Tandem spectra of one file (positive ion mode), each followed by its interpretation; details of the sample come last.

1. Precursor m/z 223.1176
200.973 94
177.956 48
159.969 40
155.975 201
141.959 144
137.964 57
133.086 129 C6H13O3+
113.964 231
89.060 485 C4H9O2+
73.029 999 C3H5O2+
What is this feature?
Tentatively 2-[2-[2-(2-hydroxyethoxy)ethoxy]ethoxy]ethyl formate, O=COCCOCCOCCOCCO (C9H18O6, [M+H]+). Class: Carboxylic acids and derivatives. tR 0.0 min.
Structure candidates for C9H18O6 [M+H]+, most likely first: 2-[2-[2-(2-hydroxyethoxy)ethoxy]ethoxy]ethyl formate, O=COCCOCCOCCOCCO 50%; something else 50%

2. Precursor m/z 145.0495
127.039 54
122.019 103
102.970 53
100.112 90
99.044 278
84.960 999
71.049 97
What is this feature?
Ion formula probably C6H9O4+. Much of the strong signal is not assigned to this ion. tR 0.1 min.

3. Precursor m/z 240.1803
195.122 454 C8H19O5+
151.097 41 C6H15O4+
133.086 323
89.060 999 C4H9O2+
73.029 127 C3H5O2+
Best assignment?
Tentatively 3,6,9,12-Tetraoxatetradecan-1-ol, CCOCCOCCOCCOCCO (C10H22O5, [M+NH4]+). Class: Organooxygen compounds. tR 0.1 min.
Structure candidates for C10H22O5 [M+NH4]+, most likely first: 3,6,9,12-Tetraoxatetradecan-1-ol, CCOCCOCCOCCOCCO 54%; something else 46%

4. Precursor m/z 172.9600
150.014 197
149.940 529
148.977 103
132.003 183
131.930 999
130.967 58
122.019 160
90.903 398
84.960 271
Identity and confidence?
Reads as inorganic or metal-containing ion. tR 0.1 min.

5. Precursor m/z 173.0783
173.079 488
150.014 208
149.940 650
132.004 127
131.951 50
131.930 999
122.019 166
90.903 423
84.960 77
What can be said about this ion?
Ion formula probably C6H14NaO4+. A better scan would help confirm this. Much of the strong signal is not assigned to this ion. tR 0.1 min.

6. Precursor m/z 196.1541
133.086 196 C6H13O3+
113.964 90
90.063 82
89.060 999 C4H9O2+
73.029 278 C3H5O2+
Best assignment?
Tentatively 2-[2-(2-Ethoxyethoxy)ethoxy]ethanol, CCOCCOCCOCCO (C8H18O4, [M+NH4]+). Class: Organooxygen compounds. tR 0.1 min.
Structure candidates for C8H18O4 [M+NH4]+, most likely first: 2-[2-(2-Ethoxyethoxy)ethoxy]ethanol, CCOCCOCCOCCO 67%; something else 33%

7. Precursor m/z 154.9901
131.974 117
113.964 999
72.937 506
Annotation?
Reads as inorganic or metal-containing ion. tR 0.1 min.

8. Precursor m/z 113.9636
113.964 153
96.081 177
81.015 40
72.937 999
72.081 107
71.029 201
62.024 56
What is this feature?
Likely iron adduct ion: FeC2H4NO+. A better scan would help confirm this. tR 0.2 min.

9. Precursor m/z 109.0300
109.029 252 C6H5O2+ (precursor)
88.023 47
87.004 680
86.006 136
81.034 999 C5H5O+
79.018 284 C5H3O+
77.999 280
72.937 128
70.013 160
56.965 199
53.039 375 C4H5+
What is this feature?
Likely formula C6H4O2 ([M+H]+, ion C6H5O2+). tR 0.2 min.
Structure candidates for C6H4O2 [M+H]+, most likely first: 1,4-benzoquinone, O=C1C=CC(=O)C=C1 15%; 1,2-Benzoquinone, O=C1C=CC=CC1=O 13%; something else 72%

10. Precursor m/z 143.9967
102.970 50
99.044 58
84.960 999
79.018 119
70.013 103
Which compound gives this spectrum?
Reads as inorganic or metal-containing ion. A better scan would help confirm this. tR 0.2 min.

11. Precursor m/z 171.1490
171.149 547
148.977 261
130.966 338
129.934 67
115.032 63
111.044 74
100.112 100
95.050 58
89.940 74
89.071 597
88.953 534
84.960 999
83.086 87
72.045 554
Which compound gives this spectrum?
Likely formula C9H18N2O ([M+H]+, ion C9H19N2O+). Much of the strong signal is not assigned to this ion. tR 0.2 min.

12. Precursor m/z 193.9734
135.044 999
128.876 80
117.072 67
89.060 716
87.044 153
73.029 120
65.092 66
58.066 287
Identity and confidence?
Not annotated. tR 0.2 min.

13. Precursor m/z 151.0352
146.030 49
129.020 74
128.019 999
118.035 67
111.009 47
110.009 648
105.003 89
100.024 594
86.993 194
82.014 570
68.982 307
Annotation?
Likely magnesium adduct ion: MgC5H7N2O2+. tR 0.2 min.

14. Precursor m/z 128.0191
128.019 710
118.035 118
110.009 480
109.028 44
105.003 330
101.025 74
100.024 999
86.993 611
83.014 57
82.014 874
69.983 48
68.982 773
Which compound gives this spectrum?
Likely magnesium adduct ion: MgC3H6NO3+. tR 0.2 min.

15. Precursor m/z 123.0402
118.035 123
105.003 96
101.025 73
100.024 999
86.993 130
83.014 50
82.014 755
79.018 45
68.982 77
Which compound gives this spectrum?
Likely magnesium adduct ion: MgC4H7N2O+. tR 0.2 min.

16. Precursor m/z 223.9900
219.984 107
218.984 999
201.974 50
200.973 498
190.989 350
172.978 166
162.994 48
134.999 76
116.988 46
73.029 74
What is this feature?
Reads as metal adduct ion. tR 0.2 min.

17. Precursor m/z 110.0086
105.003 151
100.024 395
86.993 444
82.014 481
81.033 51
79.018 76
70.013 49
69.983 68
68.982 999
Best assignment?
Likely magnesium adduct ion: MgC3H4NO2+. tR 0.2 min.

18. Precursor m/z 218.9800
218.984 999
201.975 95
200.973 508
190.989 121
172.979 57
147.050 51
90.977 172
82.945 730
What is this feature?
Reads as inorganic or metal-containing ion. tR 0.2 min.

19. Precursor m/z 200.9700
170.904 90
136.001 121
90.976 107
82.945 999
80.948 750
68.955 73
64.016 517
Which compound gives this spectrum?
Reads as inorganic or metal-containing ion. tR 0.2 min.

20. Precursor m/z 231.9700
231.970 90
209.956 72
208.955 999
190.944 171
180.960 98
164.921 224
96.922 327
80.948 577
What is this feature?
Reads as inorganic or metal-containing ion. tR 0.2 min.

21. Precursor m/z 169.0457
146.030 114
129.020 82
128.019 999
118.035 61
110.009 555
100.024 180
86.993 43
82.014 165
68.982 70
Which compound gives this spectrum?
Likely magnesium adduct ion: MgC5H9N2O3+. tR 0.2 min.

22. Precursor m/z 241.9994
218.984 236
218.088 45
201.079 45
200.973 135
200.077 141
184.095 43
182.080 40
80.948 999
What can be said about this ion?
Reads as inorganic or metal-containing ion. tR 0.2 min.

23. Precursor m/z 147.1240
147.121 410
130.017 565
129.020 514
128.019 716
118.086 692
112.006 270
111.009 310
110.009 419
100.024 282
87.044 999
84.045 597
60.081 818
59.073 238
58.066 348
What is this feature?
Ion formula probably C5H15N4O+. Another ion of the same compound would help confirm this. tR 0.2 min.

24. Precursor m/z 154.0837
154.084 999 C6H13NNaO2+ (precursor)
130.017 91
112.006 52
109.076 14
102.022 61
100.024 67
95.010 52 C3H4NaO2+
88.990 15
84.011 44
82.014 41
70.980 26
67.016 341 C2H4NaO+
What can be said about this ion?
Likely formula C6H13NO2 ([M+Na]+, ion C6H13NNaO2+). tR 0.3 min.

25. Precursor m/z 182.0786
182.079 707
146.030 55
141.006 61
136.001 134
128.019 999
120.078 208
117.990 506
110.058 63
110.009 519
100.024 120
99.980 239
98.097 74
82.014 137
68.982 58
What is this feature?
The ion is C7H13NNaO3+. A better scan would help confirm this. Much of the strong signal is not assigned to this ion. tR 0.3 min.

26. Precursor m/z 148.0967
148.097 999 C6H14NO3+ (precursor)
130.050 31
130.017 57
118.086 166 C5H12NO2+
102.091 46 C5H12NO+
102.055 29 C4H8NO2+
102.022 32
86.097 28 C5H12N+
84.045 118 C4H6NO+
84.011 27
80.948 168
60.081 34 C3H10N+
59.073 57
58.066 82 C3H8N+
Best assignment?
The ion is C6H14NO3+. tR 0.3 min.

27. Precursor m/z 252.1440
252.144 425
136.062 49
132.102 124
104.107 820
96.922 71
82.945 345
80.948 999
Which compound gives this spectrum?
Ion formula probably C10H22NO6+. tR 0.3 min.

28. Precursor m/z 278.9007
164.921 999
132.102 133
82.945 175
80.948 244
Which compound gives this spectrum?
Reads as inorganic or metal-containing ion. tR 0.3 min.

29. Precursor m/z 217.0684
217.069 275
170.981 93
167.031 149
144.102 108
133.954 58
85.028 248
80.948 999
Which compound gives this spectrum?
The ion is C7H14NaO6+. A better scan would help confirm this. tR 0.3 min.

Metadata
Source given for the study: environmental samples
Instrument: Q Exactive
Preparation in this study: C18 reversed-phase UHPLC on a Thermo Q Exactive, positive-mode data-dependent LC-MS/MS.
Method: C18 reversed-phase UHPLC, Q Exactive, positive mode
Dataset: EMP 500 Metabolomics
